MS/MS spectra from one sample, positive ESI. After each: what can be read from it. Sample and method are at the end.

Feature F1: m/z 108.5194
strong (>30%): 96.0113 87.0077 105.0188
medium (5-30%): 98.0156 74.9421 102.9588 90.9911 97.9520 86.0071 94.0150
Formula: undetermined. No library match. It comes off at 9.4 min.

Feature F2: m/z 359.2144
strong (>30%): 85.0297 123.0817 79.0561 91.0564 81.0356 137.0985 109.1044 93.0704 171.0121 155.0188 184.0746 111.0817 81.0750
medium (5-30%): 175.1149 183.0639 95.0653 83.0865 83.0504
By mass alone: 123.0817 C8H11O+, 111.0817 C7H11O+, 93.0704 C7H9+, 85.0297 C4H5O2+, 83.0865 C6H11+, 83.0504 C5H7O+. Formula: undetermined. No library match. It comes off at 2.6 min.

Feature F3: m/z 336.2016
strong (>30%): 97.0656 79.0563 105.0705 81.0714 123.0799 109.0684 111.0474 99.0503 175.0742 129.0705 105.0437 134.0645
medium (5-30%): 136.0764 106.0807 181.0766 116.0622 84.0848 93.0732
By mass alone: 129.0705 C10H9+, 105.0705 C8H9+. Formula: undetermined. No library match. It comes off at 2.4 min.

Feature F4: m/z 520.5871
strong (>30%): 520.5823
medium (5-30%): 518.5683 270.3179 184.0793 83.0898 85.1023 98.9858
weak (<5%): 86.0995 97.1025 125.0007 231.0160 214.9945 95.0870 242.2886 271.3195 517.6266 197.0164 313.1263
By mass alone: 97.1025 C7H13+, 95.0870 C7H11+, 85.1023 C6H13+. Formula: undetermined. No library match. It comes off at 6.6 min.

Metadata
Organism or sample type: Mus musculus
Acquired on: maXis
This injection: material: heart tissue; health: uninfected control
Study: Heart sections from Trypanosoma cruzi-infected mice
